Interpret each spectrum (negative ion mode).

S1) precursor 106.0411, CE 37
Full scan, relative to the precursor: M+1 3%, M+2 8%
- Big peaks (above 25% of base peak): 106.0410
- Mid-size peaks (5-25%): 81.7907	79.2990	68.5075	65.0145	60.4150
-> Ion formula probably C5H4N3-. Possibly formed in the source. RT 41.4 min.

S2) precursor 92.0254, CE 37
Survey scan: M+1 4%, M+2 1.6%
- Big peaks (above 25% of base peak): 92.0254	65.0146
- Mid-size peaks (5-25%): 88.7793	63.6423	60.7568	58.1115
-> Ion formula probably C4H2N3-. Possibly formed in the source. (p = 0.86). RT 41.5 min.
Annotated peaks: 65.0146 C3HN2- loss of HCN; 92.0254 C4H2N3- (precursor)

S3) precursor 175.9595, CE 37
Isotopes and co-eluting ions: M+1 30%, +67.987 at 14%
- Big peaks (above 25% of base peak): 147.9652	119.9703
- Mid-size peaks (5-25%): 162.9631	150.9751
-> Likely inorganic or metal-containing ion. (p = 0.65). RT 41.6 min.

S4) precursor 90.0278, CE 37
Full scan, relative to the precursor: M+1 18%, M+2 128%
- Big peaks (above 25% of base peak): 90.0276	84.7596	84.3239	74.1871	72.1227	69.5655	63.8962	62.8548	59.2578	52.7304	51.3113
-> Ion formula C3H5O3-; adduct and structure open. What was isolated is the M+1 isotope of that ion. RT 41.6 min.

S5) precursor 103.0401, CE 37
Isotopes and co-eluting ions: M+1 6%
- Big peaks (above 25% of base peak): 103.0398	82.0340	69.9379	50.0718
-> Ion formula C4H7O3-; adduct and structure open. Much of the strong signal is not assigned to this ion. RT 41.7 min.

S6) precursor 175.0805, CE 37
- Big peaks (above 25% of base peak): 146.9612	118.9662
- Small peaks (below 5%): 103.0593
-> Ion formula C7H12NO4-; adduct and structure open. What was isolated is the M+1 isotope of that ion. The spectrum may be mixed. RT 41.8 min.

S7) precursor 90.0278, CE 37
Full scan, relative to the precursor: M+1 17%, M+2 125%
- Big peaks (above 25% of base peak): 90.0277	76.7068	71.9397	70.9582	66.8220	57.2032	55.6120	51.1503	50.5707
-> Ion formula probably C3H5O3-. What was isolated is the M+1 isotope of that ion. RT 42.1 min.

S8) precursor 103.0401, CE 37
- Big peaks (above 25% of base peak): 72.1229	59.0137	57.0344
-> Ion formula C4H7O3-; adduct and structure open. Much of the strong signal is not assigned to this ion. The spectrum may be mixed. RT 42.1 min.

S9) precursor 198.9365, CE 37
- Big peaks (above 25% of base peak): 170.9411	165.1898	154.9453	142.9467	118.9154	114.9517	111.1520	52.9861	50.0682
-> Likely inorganic or metal-containing ion. (p = 0.65). RT 42.1 min.

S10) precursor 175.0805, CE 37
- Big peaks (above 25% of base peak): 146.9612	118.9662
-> Likely inorganic or metal-containing ion. (p = 0.80) The spectrum may be mixed. RT 42.3 min.

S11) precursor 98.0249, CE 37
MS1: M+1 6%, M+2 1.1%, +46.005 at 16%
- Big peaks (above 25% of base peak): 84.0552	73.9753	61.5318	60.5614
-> Ion formula probably C4H4NO2-. Another ion of the same compound would help confirm this. Much of the strong signal is not assigned to this ion. RT 42.3 min.

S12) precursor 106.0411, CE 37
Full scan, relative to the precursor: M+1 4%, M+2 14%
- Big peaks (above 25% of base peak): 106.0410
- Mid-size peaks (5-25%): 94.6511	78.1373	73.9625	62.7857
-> Ion formula probably C5H4N3-. Possibly formed in the source. RT 42.4 min.

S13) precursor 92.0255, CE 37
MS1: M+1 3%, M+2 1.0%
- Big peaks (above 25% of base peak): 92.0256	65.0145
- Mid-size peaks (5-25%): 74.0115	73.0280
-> Likely formula C4H3N3 ([M-H]-, ion C4H2N3-). (p = 0.90). RT 42.8 min.
Annotated peaks: 65.0145 C3HN2- loss of HCN; 92.0256 C4H2N3- (precursor)
Candidates for C4H3N3 [M-H]-, with the chance of each: 2-(aminomethylidene)propanedinitrile, N#CC(C#N)=CN: 0.14; none of these: 0.86

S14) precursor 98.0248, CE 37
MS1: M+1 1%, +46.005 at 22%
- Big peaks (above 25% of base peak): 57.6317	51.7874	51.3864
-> Ion formula probably C4H4NO2-. Another ion of the same compound would help confirm this. Much of the strong signal is not assigned to this ion. RT 42.8 min.

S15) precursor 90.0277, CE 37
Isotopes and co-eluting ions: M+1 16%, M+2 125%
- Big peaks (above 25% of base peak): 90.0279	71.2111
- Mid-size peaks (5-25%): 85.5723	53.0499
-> Ion formula probably C3H5O3-. What was isolated is the M+1 isotope of that ion. RT 42.9 min.

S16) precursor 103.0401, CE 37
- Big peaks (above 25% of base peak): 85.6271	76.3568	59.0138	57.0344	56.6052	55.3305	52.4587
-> Ion formula C4H7O3-; adduct and structure open. Much of the strong signal is not assigned to this ion. The spectrum may be mixed. RT 42.9 min.

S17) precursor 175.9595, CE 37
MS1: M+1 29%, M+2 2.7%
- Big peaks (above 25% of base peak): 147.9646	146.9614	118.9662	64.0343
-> Likely inorganic or metal-containing ion. (p = 0.65). RT 43.0 min.

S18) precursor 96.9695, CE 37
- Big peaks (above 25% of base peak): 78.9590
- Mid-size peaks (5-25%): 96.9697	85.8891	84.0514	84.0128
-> Likely inorganic or metal-containing ion. (p = 0.65). RT 43.1 min.

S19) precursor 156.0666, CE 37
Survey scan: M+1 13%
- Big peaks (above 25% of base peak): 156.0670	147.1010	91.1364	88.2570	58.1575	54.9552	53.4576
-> Ion formula probably C7H10NO3-. Another ion of the same compound would help confirm this. Much of the strong signal is not assigned to this ion. RT 43.2 min.

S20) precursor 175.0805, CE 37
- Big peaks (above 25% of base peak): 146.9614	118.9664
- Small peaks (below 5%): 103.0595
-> Likely inorganic or metal-containing ion. (p = 0.80) The spectrum may be mixed. RT 43.3 min.

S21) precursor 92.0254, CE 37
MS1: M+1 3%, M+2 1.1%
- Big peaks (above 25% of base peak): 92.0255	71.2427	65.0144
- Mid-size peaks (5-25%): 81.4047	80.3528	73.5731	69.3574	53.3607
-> Ion formula probably C4H2N3-. Possibly formed in the source. RT 43.6 min.

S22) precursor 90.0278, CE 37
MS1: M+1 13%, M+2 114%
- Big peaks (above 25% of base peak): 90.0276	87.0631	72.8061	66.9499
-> Ion formula probably C3H5O3-. What was isolated is the M+1 isotope of that ion. RT 43.7 min.

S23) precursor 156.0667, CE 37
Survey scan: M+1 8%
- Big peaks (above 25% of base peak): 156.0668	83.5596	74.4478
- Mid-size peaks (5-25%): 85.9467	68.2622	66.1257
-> Ion formula probably C7H10NO3-. Another ion of the same compound would help confirm this. Much of the strong signal is not assigned to this ion. RT 43.7 min.

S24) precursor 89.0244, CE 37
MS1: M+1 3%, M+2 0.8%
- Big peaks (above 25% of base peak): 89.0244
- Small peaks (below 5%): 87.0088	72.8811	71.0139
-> Ion formula C3H5O3-; adduct and structure open. RT 43.8 min.

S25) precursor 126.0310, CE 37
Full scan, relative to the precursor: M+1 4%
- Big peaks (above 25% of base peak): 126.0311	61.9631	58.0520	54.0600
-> Ion formula probably C4H4N3O2-. Much of the strong signal is not assigned to this ion. RT 44.1 min.

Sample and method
Source: Mus musculus
Mass spectrometer: Thermo Q Exactive Plus Orbitrap
Sample metadata: genotype: GLS2 knockout; treatment: 5 mM glutamine resupply after glutamine-free medium; time: 60 min after glutamine; material: primary hepatocytes; chromatography: Other; HILICpak VT50 2D column (150 mm x 2.0 mm, 5 µm particle size, Shodex, Japan)
Dataset: GLS2KO vs WT mouse hepatocytes
Repository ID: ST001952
